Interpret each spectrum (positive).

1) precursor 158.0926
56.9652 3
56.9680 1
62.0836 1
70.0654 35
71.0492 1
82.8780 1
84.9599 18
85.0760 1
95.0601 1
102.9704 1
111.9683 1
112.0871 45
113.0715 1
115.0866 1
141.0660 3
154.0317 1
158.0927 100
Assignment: Ion C6H12N3O2+, likely [M+H]+ of C6H11N3O2; structure open. Class: Carboxylic acids and derivatives. Retention time: 1.6 min.
Candidates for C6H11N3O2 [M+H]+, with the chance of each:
  NC1=NCCCC(C(=O)O)N1: 10%
  2-amino-5-(cyanoamino)pentanoic acid, N#CNCCCC(N)C(=O)O: 4%
  none of these: 86%
Peaks:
  158.0927 C6H12N3O2+ (precursor)
  141.0660 C6H9N2O2+ (NH3 lost)
  112.0871 C5H10N3+ (CH2O2 lost)
  70.0654 C4H8N+ (C2H4N2O2 lost)

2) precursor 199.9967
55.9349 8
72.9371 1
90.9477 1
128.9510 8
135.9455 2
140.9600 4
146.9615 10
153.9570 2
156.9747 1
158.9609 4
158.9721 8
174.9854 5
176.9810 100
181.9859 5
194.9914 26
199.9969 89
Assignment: Reads as inorganic or metal-containing ion. Retention time: 1.9 min.

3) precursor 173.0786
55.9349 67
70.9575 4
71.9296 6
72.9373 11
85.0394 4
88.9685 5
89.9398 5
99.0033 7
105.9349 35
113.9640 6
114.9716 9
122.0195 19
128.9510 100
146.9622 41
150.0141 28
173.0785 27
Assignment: Reads as inorganic or metal-containing ion. Retention time: 1.6 min.

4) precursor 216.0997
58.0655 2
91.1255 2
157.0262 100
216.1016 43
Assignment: Ion C11H15NNaO2+, likely [M+Na]+ of C11H15NO2; structure open. Retention time: 1.6 min.
Peaks:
  216.1016 C11H15NNaO2+ (precursor)
  157.0262 C8H6NaO2+ (C3H9N lost)

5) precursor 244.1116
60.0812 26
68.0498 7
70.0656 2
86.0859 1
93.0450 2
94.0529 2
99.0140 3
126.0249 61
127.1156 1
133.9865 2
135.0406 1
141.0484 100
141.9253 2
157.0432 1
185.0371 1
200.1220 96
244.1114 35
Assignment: [M+H]+ of C10H17N3O2S, probably S-methyl-ergothioneine, CSc1ncc(CC(C(=O)[O-])[N+](C)(C)C)[nH]1. Class: Carboxylic acids and derivatives. Retention time: 1.4 min.
Candidates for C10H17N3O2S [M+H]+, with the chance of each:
  S-methyl-ergothioneine, CSc1ncc(CC(C(=O)[O-])[N+](C)(C)C)[nH]1: 80%
  none of these: 20%
Peaks:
  244.1114 C10H18N3O2S+ (precursor)
  200.1220 C9H18N3S+ (CO2 lost)
  141.0484 C6H9N2S+ (C4H9NO2 lost)
  126.0249 C5H6N2S+•
  68.0498 C4H6N+ (C6H12N2O2S lost)
  60.0812 C3H10N+ protonated trimethylamine

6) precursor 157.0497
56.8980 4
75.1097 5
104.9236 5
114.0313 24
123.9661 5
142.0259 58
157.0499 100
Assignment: Ion C7H9O4+, likely [M+H]+ of C7H8O4; structure open. Retention time: 2.2 min.
Candidates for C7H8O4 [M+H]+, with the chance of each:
  2,6-dihydroxy-4-methoxycyclohexa-2,4-dien-1-one, COC1=CC(O)C(=O)C(O)=C1: 20%
  Iretol, COc1c(O)cc(O)cc1O: 9%
  2-(hydroxymethyl)-5-methoxy-4H-pyran-4-one, COc1coc(CO)cc1=O: 5%
  none of these: 66%
Peaks:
  157.0499 C7H9O4+ (precursor)
  142.0259 C6H6O4+•

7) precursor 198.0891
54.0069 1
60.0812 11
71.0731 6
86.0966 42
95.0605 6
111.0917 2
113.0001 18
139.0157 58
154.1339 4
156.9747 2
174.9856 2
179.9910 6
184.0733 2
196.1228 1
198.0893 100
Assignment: Ion formula C6H17NO4P+; adduct and structure open. Retention time: 1.4 min.
Candidates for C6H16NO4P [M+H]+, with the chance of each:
  2-[hydroxy(methoxy)phosphoryl]oxyethyl-trimethylazanium, COP(=O)([O-])OCC[N+](C)(C)C: 30%
  none of these: 70%
Peaks:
  198.0893 C6H17NO4P+ (precursor)
  184.0733 C5H15NO4P+ (CH2 lost)
  139.0157 C3H8O4P+ (C3H9N lost)
  113.0001 CH6O4P+ (C5H11N lost)
  86.0966 C5H12N+ (CH5O4P lost)
  60.0812 C3H10N+ (C3H7O4P lost)

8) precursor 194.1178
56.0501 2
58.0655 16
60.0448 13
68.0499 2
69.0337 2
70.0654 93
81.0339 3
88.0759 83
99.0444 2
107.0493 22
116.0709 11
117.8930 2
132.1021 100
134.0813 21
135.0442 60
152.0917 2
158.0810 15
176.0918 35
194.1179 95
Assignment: Ion formula C11H16NO2+; adduct and structure open. Retention time: 1.5 min.
Peaks:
  194.1179 C11H16NO2+ (precursor)
  135.0442 C8H7O2+ (C3H9N lost)
  116.0709 C5H10NO2+ (C6H6 lost)
  107.0493 C7H7O+ (C4H9NO lost)
  88.0759 C4H10NO+ (C7H6O lost)
  70.0654 C4H8N+ (C7H8O2 lost)
  60.0448 C2H6NO+ (C9H10O lost)
  58.0655 C3H8N+ (C8H8O2 lost)

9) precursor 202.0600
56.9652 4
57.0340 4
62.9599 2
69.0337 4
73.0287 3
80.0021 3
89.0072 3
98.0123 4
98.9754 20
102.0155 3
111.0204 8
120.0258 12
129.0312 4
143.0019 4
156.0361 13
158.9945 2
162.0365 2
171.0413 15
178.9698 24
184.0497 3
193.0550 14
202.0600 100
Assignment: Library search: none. No formula scored well. Losses from the precursor: H2O to 184.0497. Low-mass fragments fit 73.0287 C3H5O2+, 69.0337 C4H5O+, 57.0340 C3H5O+. Retention time: 1.4 min.

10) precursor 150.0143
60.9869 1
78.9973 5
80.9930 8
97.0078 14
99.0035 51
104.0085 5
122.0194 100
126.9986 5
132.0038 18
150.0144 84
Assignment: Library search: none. No formula scored well. Losses from the precursor: H2O to 132.0038, CO to 122.0194. Retention time: 2.1 min.

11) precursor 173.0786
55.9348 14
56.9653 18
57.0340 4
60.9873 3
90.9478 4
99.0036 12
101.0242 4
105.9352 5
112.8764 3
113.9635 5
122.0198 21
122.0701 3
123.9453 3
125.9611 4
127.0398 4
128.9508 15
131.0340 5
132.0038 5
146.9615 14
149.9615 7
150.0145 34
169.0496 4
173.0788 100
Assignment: Ion formula probably C6H14NaO4+. The call may need more than this one scan. Much of the strong signal is not assigned to this ion. Retention time: 2.2 min.

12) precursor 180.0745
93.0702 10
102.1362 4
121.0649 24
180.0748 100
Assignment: Ion formula C6H11N3NaO2+; adduct and structure open. Another ion of the same compound would help confirm this. Retention time: 1.6 min.

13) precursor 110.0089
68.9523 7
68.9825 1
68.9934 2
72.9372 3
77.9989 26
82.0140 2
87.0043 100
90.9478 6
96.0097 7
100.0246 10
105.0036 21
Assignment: Probably not a sample metabolite as such: magnesium adduct ion, MgC3H4NO2+. Retention time: 1.7 min.

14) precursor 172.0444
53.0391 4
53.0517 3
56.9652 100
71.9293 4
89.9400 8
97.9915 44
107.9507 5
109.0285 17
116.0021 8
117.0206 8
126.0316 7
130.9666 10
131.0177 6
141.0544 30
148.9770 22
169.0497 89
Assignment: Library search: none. No formula scored well. Low-mass fragments fit 109.0285 C6H5O2+. Retention time: 2.2 min.

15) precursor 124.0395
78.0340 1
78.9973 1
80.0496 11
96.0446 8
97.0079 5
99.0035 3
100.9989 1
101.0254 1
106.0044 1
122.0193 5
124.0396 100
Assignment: [M+H]+ of C6H5NO2, probably nicotinic acid, O=C(O)c1cccnc1. Class: Pyridines and derivatives. Retention time: 1.9 min.
Candidates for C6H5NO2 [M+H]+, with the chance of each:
  nicotinic acid, O=C(O)c1cccnc1: 87%
  none of these: 13%
Peaks:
  124.0396 C6H6NO2+ (precursor)
  96.0446 C5H6NO+ (CO lost)
  80.0496 C5H6N+ (CO2 lost)
  78.0340 C5H4N+ (CH2O2 lost)

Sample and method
Source: Camellia sinensis
Instrument: Thermo Q-Exactive Focus
Material: dark tea leaves
Dataset: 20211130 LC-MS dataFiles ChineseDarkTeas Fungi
Tags: Chinese dark teas, fungi
Repository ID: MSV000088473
